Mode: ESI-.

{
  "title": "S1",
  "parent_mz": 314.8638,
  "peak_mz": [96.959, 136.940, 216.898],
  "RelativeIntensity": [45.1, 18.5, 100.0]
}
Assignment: Reads as inorganic or metal-containing ion. Estimated probability 0.80. It comes off at 6.8 min. Energy setting: 30.

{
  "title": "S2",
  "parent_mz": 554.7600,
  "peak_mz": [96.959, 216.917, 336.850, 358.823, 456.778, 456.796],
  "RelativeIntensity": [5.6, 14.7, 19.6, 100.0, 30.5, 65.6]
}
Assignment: Reads as inorganic or metal-containing ion. Estimated probability 0.80. It comes off at 6.8 min. Energy setting: 30.

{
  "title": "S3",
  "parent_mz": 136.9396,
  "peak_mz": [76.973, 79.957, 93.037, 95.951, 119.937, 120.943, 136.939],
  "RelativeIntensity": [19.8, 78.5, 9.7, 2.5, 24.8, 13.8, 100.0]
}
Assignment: Reads as inorganic or metal-containing ion. Estimated probability 0.80. It comes off at 6.8 min. Energy setting: 30.

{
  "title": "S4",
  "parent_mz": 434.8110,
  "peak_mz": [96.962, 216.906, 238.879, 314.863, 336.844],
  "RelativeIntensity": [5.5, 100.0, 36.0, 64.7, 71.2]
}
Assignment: Reads as inorganic or metal-containing ion. Estimated probability 0.80. It comes off at 6.8 min. Energy setting: 30.

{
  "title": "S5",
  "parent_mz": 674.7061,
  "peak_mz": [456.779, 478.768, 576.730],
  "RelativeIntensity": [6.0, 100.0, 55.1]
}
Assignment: Reads as inorganic or metal-containing ion. This scan alone may not settle the call. Estimated probability 0.78. It comes off at 6.8 min. Energy setting: 30.

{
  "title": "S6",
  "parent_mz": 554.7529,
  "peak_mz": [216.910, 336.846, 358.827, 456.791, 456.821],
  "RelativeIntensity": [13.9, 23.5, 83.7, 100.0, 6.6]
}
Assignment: Reads as inorganic or metal-containing ion. Estimated probability 0.80. It comes off at 6.8 min. Energy setting: 30.

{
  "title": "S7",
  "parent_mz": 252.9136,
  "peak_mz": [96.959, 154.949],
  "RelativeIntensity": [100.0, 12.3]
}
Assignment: Reads as inorganic or metal-containing ion. This scan alone may not settle the call. Estimated probability 0.78. It comes off at 6.9 min. Energy setting: 30.

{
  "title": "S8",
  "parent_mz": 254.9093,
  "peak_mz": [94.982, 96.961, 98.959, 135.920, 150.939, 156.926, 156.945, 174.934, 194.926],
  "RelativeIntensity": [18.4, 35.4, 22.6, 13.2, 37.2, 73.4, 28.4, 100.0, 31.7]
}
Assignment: Reads as inorganic or metal-containing ion. Estimated probability 0.80. The spectrum may be mixed. It comes off at 6.9 min. Energy setting: 30.

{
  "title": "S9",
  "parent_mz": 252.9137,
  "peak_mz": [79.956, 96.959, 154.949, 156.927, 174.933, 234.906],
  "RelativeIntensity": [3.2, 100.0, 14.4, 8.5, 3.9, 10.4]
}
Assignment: Reads as inorganic or metal-containing ion. Estimated probability 0.80. It comes off at 6.9 min. Energy setting: 30.

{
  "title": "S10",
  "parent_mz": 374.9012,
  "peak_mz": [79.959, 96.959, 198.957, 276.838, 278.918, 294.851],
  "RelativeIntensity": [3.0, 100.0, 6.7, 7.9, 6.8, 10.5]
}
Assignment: Reads as inorganic or metal-containing ion. Estimated probability 0.80. The spectrum may be mixed. It comes off at 6.9 min. Energy setting: 30.

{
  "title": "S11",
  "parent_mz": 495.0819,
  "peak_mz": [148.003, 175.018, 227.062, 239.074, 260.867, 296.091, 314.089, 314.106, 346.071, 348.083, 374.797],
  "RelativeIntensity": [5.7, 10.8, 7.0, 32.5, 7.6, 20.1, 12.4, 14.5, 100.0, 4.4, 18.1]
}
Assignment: Likely formula C16H24N4O10S2 ([M-H]-, ion C16H23N4O10S2-). This scan alone may not settle the call. Estimated probability 0.78. It comes off at 6.9 min. Energy setting: 30.
Chance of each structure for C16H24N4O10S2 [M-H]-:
  CC(=O)NC(CCC(=O)NC(CSSCC(NC=O)C(=O)O)C(=O)NCC(=O)O)C(=O)O (in silico) 12%
  none of these 88%

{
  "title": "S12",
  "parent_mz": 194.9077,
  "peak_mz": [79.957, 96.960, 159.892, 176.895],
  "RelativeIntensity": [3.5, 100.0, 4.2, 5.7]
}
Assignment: Reads as inorganic or metal-containing ion. Estimated probability 0.80. It comes off at 6.9 min. Energy setting: 30.

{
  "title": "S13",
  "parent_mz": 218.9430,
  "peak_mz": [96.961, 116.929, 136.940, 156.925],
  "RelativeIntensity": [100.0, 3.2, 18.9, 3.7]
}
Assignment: Reads as inorganic or metal-containing ion. This scan alone may not settle the call. Estimated probability 0.78. The spectrum may be mixed. It comes off at 6.9 min. Energy setting: 30.

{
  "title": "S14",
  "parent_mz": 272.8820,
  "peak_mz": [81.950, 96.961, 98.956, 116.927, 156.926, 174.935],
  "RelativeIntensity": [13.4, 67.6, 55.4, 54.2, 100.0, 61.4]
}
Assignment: Reads as inorganic or metal-containing ion. Estimated probability 0.80. It comes off at 6.9 min. Energy setting: 30.

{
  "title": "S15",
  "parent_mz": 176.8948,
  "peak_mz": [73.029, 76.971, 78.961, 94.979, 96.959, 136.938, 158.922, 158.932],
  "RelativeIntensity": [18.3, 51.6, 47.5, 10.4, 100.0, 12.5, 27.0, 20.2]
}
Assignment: Reads as inorganic or metal-containing ion. Estimated probability 0.80. The spectrum may be mixed. It comes off at 6.9 min. Energy setting: 30.

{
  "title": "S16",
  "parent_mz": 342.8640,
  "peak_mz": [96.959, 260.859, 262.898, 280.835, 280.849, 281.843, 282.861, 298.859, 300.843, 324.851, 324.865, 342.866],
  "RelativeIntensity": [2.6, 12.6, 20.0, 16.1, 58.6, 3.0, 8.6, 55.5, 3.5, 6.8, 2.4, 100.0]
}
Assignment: Reads as inorganic or metal-containing ion. Estimated probability 0.80. It comes off at 6.9 min. Energy setting: 30.

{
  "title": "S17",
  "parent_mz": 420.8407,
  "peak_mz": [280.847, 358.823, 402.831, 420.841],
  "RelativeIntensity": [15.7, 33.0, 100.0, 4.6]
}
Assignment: Reads as inorganic or metal-containing ion. Estimated probability 0.80. It comes off at 6.9 min. Energy setting: 30.

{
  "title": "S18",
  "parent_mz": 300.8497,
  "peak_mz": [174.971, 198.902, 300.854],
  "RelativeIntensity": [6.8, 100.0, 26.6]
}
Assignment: Reads as inorganic or metal-containing ion. This scan alone may not settle the call. Estimated probability 0.78. It comes off at 6.9 min. Energy setting: 30.

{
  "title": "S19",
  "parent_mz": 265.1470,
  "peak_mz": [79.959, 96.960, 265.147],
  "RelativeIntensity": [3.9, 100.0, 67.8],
  "ann": ["", "HO4S- (C12H24 lost)", "precursor"]
}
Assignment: Tentative composition C12H25O4S-. Estimated probability 0.52. It comes off at 6.9 min. Energy setting: 30.
Chance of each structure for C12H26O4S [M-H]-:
  dodecan-5-yl hydrogen sulfate, CCCCCCCC(CCCC)OS(=O)(=O)O 15%
  dodecan-6-yl hydrogen sulfate, CCCCCCC(CCCCC)OS(=O)(=O)O 3%
  Dodecyl sulfate, CCCCCCCCCCCCOS(=O)(=O)O 3%
  none of these 79%

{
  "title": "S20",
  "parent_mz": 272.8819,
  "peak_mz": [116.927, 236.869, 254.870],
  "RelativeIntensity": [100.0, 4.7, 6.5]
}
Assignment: Reads as inorganic or metal-containing ion. This scan alone may not settle the call. Estimated probability 0.78. It comes off at 6.9 min. Energy setting: 30.

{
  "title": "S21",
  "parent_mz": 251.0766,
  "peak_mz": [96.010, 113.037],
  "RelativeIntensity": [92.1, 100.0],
  "ann": ["C4H2NO2- (C6H9N3O2 lost)", "C4H5N2O2- (C6H6N2O2 lost)"]
}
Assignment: Likely formula C10H12N4O4 ([M-H]-, ion C10H11N4O4-). Estimated probability 0.83. It comes off at 6.9 min. Energy setting: 30.

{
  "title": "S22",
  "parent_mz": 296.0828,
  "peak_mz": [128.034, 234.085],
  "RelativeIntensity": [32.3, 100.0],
  "ann": ["", "C9H13N3NaO3- (CH2O3 lost)"]
}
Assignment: Tentatively gamma-Glutamylglutamine, NC(=O)CCC(NC(=O)CCC(N)C(=O)O)C(=O)O (C10H17N3O6, [M+Na-2H]-). Likely class: Carboxylic acids and derivatives. This ion alone may not settle the call. Estimated probability 0.66. It comes off at 6.9 min. Energy setting: 30.

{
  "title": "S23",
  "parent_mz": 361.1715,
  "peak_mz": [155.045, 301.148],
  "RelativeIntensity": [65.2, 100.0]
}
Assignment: Tentative composition C14H25N4O7-. This scan alone may not settle the call. Some main peaks are unassigned, so the spectrum may be mixed. It comes off at 7.0 min. Energy setting: 30.

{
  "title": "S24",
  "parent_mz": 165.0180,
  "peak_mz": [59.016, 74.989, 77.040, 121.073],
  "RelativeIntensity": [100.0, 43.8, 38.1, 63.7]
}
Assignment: Tentative composition C8H5O4-. Some main peaks are unassigned, so the spectrum may be mixed. It comes off at 7.0 min. Energy setting: 30.

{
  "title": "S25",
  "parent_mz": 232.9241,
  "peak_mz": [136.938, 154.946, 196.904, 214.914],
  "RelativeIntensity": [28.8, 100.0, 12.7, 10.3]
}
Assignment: Reads as inorganic or metal-containing ion. Estimated probability 0.80. The spectrum may be mixed. It comes off at 7.0 min. Energy setting: 30.

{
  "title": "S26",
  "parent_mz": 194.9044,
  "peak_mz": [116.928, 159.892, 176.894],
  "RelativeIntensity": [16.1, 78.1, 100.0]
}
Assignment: Reads as inorganic or metal-containing ion. Estimated probability 0.80. It comes off at 7.0 min. Energy setting: 30.

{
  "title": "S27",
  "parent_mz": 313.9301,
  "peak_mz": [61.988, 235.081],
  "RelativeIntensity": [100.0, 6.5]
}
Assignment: Reads as inorganic or metal-containing ion. This scan alone may not settle the call. Estimated probability 0.78. It comes off at 7.1 min. Energy setting: 30.

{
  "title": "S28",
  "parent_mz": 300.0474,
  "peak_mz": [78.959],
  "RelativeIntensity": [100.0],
  "ann": ["O3P-"]
}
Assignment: Likely formula C8H16NO9P ([M-H]-, ion C8H15NO9P-). Likely class: Organooxygen compounds. Estimated probability 0.99. It comes off at 7.1 min. Energy setting: 30.
Chance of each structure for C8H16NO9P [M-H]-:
  N-Acetyl-glucosamine 1-phosphate, CC(=O)NC1C(OP(=O)(O)O)OC(CO)C(O)C1O 28%
  N-Acetyl-D-Glucosamine 6-Phosphate, CC(=O)NC1C(O)OC(COP(=O)(O)O)C(O)C1O 5%
  none of these 67%

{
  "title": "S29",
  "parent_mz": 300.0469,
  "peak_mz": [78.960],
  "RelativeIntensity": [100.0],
  "ann": ["O3P-"]
}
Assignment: Likely formula C8H16NO9P ([M-H]-, ion C8H15NO9P-). Likely class: Organooxygen compounds. Estimated probability 0.99. It comes off at 7.1 min. Energy setting: 30.
Chance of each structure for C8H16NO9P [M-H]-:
  N-Acetyl-glucosamine 1-phosphate, CC(=O)NC1C(OP(=O)(O)O)OC(CO)C(O)C1O 28%
  N-Acetyl-D-Glucosamine 6-Phosphate, CC(=O)NC1C(O)OC(COP(=O)(O)O)C(O)C1O 5%
  none of these 67%

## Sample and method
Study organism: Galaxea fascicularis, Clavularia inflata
Instrument: ABI Sciex 6600 TripleTOF
Study design: Two symbiotic corals, the stony coral Galaxea fascicularis and the soft coral Clavularia inflata, were exposed to acute heat stress (33 °C for 72 h) or kept at 27 °C. Whole holobiont metabolomes were compared to identify lineage-specific thermal responses.
Treatment: heat stress (33 °C)
Method: HILIC, negative mode
Time: 72 h
Material: whole coral holobiont
Project: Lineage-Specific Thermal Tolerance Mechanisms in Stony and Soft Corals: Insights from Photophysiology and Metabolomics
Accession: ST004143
